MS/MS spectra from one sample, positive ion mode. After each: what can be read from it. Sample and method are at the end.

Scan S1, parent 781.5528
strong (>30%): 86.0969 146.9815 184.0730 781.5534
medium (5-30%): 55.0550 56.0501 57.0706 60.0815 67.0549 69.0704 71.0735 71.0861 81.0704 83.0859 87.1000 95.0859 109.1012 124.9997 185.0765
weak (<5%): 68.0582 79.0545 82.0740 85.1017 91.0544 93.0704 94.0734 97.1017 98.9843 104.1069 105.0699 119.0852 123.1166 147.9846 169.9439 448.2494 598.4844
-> Small ions: 109.1012 C8H13+, 95.0859 C7H11+, 86.0969 C5H12N+, 83.0859 C6H11+, 81.0704 C6H9+, 71.0861 C5H11+, 69.0704 C5H9+, 67.0549 C5H7+, 60.0815 C3H10N+, 57.0706 C4H9+, 56.0501 C3H6N+, 55.0550 C4H7+. Formula: undetermined. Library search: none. It comes off at 13.6 min.

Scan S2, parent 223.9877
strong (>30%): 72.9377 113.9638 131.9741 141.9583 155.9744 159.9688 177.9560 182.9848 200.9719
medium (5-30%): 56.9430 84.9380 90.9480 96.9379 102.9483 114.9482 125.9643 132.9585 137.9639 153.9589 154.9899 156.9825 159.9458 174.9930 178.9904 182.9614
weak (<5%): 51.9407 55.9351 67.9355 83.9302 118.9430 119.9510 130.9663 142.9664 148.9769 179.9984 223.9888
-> Likely inorganic or metal-containing ion. It comes off at 13.6 min.

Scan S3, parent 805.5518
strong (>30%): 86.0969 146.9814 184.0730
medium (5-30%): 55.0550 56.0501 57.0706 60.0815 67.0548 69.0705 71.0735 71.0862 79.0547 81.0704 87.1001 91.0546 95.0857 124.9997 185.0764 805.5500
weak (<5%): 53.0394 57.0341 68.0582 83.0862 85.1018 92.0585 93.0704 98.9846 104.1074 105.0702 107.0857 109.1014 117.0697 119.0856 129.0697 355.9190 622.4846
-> Tentative composition C45H78N2O8P+. This ion alone may not settle the call. It comes off at 13.7 min.
Peak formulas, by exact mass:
- m/z 55.0550 C4H7+
- m/z 56.0501 C3H6N+
- m/z 57.0706 C4H9+
- m/z 60.0815 C3H10N+
- m/z 67.0548 C5H7+
- m/z 69.0705 C5H9+
- m/z 71.0862 C5H11+
- m/z 79.0547 C6H7+
- m/z 81.0704 C6H9+
- m/z 83.0862 C6H11+
- m/z 85.1018 C6H13+
- m/z 86.0969 C5H12N+
- m/z 91.0546 C7H7+
- m/z 93.0704 C7H9+
- m/z 95.0857 C7H11+
- m/z 98.9846 H4O4P+
- m/z 124.9997 C2H6O4P+
- m/z 184.0730 C5H15NO4P+
- m/z 805.5500 C45H78N2O8P+ (precursor)

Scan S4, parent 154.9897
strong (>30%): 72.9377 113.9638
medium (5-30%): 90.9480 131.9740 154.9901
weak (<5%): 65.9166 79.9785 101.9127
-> Likely inorganic or metal-containing ion. It comes off at 13.7 min.

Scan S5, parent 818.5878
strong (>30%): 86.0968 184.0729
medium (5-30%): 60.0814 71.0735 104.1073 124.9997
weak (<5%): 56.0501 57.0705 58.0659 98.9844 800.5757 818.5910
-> Tentatively the lipid PC 36:2;O2 (C44H84NO10P, [M+H]+). It comes off at 13.7 min.
Peak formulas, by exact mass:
- m/z 60.0814 C3H10N+
- m/z 86.0968 C5H12N+
- m/z 104.1073 C5H14NO+
- m/z 124.9997 C2H6O4P+
- m/z 184.0729 C5H15NO4P+
- m/z 818.5910 C44H85NO10P+ (precursor)

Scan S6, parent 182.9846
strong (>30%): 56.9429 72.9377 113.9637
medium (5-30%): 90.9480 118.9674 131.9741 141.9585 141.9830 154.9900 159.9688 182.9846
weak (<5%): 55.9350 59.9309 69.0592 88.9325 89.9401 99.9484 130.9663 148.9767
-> Likely inorganic or metal-containing ion. It comes off at 13.7 min.

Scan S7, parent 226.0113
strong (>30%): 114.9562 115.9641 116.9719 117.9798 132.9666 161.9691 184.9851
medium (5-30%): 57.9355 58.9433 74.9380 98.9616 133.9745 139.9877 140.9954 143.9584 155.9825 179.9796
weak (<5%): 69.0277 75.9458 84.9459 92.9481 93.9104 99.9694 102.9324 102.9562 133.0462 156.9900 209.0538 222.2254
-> Likely inorganic or metal-containing ion. It comes off at 13.7 min.

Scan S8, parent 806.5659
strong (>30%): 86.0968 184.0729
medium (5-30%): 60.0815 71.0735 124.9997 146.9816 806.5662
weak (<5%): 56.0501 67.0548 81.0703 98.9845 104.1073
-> Probably PC 38:6, C46H80NO8P, as [M+H]+. It comes off at 13.7 min.
Peak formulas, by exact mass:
- m/z 60.0815 C3H10N+
- m/z 86.0968 C5H12N+
- m/z 124.9997 C2H6O4P+
- m/z 184.0729 C5H15NO4P+
- m/z 806.5662 C46H81NO8P+ (precursor)

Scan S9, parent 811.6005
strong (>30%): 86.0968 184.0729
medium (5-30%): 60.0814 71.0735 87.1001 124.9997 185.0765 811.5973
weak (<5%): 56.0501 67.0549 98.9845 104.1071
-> Probably PC 38:4, C46H84NO8P, as [M+H]+. What was isolated is the M+1 isotope of that ion. It comes off at 13.7 min.

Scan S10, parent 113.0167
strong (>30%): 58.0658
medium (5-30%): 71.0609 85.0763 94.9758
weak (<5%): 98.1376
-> Formula: undetermined. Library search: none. It comes off at 13.7 min.

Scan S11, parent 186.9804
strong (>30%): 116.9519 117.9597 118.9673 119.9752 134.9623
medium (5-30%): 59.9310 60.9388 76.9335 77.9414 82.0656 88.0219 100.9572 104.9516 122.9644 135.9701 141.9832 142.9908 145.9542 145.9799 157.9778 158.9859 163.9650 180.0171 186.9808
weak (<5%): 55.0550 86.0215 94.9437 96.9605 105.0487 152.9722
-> Likely inorganic or metal-containing ion. It comes off at 13.8 min.

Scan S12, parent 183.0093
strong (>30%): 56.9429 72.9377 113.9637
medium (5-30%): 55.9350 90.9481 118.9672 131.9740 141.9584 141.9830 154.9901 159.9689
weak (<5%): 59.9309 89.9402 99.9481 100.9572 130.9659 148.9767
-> Likely inorganic or metal-containing ion. It comes off at 13.8 min.

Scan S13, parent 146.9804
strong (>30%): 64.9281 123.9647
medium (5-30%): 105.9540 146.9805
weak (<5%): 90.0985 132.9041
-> Likely inorganic or metal-containing ion. It comes off at 13.8 min.

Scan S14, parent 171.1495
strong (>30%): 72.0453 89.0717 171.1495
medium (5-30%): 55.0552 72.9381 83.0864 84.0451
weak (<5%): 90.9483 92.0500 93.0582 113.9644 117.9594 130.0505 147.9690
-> [M+H]+ of C9H18N2O; best candidate, uncertain: 3-Cyclohexyl-1,1-dimethylurea, CN(C)C(=O)NC1CCCCC1. It comes off at 13.9 min.
Structure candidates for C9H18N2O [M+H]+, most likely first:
- 0.65 3-Cyclohexyl-1,1-dimethylurea, CN(C)C(=O)NC1CCCCC1
- 0.35 something else
Peak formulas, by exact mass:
- m/z 55.0552 C4H7+
- m/z 72.0453 C3H6NO+ (loss of C6H13N)
- m/z 83.0864 C6H11+ (loss of C3H8N2O)
- m/z 84.0451 C4H6NO+ (loss of C5H13N)
- m/z 89.0717 C3H9N2O+ (loss of C6H10)
- m/z 171.1495 C9H19N2O+ (precursor)

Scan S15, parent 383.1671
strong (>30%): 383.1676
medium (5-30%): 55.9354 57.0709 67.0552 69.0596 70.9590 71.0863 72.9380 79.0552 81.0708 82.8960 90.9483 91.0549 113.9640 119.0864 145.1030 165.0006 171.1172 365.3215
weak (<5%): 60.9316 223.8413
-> Small ions: 171.1172 C13H15+, 119.0864 C9H11+, 91.0549 C7H7+, 81.0708 C6H9+, 79.0552 C6H7+, 71.0863 C5H11+, 67.0552 C5H7+, 57.0709 C4H9+. Often a marker: 91.0549 (benzyl or tropylium); isomers are possible. Formula: undetermined. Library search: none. It comes off at 13.9 min.

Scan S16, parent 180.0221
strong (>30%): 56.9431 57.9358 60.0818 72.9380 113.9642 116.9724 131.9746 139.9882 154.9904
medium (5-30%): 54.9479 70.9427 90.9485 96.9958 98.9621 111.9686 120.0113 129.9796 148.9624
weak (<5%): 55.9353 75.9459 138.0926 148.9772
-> Likely inorganic or metal-containing ion. It comes off at 13.9 min.

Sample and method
Sample origin: Mus musculus domesticus
Instrument: Q Exactive
Study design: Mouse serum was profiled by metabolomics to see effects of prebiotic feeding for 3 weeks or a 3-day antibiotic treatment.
Material: serum
Project: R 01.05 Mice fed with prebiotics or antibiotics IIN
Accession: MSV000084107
